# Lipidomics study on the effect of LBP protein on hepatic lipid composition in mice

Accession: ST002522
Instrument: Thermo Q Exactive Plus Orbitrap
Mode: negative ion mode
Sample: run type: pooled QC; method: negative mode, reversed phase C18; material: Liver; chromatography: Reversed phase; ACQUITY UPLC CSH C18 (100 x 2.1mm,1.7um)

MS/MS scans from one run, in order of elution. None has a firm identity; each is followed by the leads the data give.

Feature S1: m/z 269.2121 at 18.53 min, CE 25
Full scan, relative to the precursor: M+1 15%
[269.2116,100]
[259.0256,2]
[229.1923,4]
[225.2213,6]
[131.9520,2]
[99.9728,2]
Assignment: Composition C16H29O3-; not identified further.

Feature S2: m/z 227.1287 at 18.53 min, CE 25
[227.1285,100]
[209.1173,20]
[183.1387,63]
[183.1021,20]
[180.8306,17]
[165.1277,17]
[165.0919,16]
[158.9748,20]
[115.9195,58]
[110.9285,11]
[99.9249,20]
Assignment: A weak lead: FA 12:2;O2, C12H20O4, [M-H]-. Confidence 0.54. The spectrum may be mixed.
Peak assignments: 227.1285 C12H19O4- precursor; 209.1173 C12H17O3- loss of H2O; 183.1387 C11H19O2- loss of CO2; 183.1021 C10H15O3- loss of C2H4O; 165.1277 C11H17O- loss of CH2O3; 165.0919 C10H13O2- loss of C2H6O2

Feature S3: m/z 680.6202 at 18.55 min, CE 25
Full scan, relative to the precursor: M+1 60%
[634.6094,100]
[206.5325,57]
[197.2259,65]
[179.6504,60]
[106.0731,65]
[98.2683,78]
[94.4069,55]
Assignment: Best ion formula, uncertain: C42H82NO5-. Some main peaks are unassigned, so the spectrum may be mixed.

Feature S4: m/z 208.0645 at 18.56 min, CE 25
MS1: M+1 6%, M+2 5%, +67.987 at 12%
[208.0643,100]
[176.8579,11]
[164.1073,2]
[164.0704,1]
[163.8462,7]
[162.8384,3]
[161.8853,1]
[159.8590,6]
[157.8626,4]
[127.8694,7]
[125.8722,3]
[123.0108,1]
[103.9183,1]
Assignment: Likely inorganic or metal-containing ion. Confidence 0.80.

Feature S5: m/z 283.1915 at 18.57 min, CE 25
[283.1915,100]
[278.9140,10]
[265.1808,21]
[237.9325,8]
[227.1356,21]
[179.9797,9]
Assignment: Best ion formula, uncertain: C16H27O4-. The spectrum may be mixed.

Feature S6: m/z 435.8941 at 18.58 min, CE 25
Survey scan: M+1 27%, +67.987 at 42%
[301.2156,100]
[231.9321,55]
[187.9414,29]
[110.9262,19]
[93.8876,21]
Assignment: Likely inorganic or metal-containing ion. Confidence 0.80.

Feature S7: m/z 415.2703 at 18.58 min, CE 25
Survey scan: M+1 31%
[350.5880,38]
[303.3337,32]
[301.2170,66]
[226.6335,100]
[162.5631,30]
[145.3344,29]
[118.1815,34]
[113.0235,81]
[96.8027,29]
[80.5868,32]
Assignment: Best ion formula, uncertain: C22H39O7-. A better scan would help confirm this. Some main peaks are unassigned, so the spectrum may be mixed.

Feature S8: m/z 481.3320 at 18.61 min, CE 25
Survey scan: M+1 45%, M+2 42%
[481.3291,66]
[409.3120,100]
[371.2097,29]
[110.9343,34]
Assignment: Best ion formula, uncertain: C31H45O4-. Confidence 0.59.
Chance of each structure for C31H46O4 [M-H]-: Poricoic acid C, C=C(CCC(C(=O)O)C1CCC2(C)C3=CCC(C(=C)C)C(C)(CCC(=O)O)C3=CCC12C)C(C)C 0.27; none of these 0.73
Peak assignments: 481.3291 C31H45O4- precursor; 409.3120 C28H41O2- loss of C3H4O2

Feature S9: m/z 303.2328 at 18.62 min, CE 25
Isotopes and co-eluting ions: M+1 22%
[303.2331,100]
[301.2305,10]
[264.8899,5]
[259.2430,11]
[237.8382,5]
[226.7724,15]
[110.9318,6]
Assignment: Composition C20H31O2-; not identified further. A better scan would help confirm this.

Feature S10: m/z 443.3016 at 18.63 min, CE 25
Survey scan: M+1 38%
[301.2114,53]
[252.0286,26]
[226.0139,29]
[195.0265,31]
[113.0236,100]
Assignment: Best ion formula, uncertain: C24H43O7-.

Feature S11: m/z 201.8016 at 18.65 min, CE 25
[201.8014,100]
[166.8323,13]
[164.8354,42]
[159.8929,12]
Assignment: Likely inorganic or metal-containing ion. Confidence 0.80.

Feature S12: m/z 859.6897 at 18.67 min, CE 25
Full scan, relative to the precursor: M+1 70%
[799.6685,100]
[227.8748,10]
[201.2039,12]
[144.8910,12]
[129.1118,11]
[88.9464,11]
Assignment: A weak lead: SM 42:1;O2, C47H95N2O6P, [M+HCOO]-. A better scan would help confirm this. Confidence 0.66.
Peak assignments: 799.6685 C46H92N2O6P- loss of C2H4O2

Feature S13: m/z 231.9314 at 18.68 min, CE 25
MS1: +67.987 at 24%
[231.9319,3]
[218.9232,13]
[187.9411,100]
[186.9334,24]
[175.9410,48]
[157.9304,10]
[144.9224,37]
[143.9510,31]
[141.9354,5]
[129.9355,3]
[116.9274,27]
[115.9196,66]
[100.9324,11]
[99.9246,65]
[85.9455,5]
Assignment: Likely inorganic or metal-containing ion. Confidence 0.80.

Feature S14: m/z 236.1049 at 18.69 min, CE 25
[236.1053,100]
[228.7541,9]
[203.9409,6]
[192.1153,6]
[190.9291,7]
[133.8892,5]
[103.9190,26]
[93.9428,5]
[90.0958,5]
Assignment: Likely inorganic or metal-containing ion. A better scan would help confirm this. Confidence 0.78. The spectrum may be mixed.

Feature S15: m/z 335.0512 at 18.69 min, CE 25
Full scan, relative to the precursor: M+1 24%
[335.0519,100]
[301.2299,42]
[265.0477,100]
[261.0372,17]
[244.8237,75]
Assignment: Bisphenol AF, Oc1ccc(C(c2ccc(O)cc2)(C(F)(F)F)C(F)(F)F)cc1 or a close isomer (C15H10F6O2, [M-H]-).
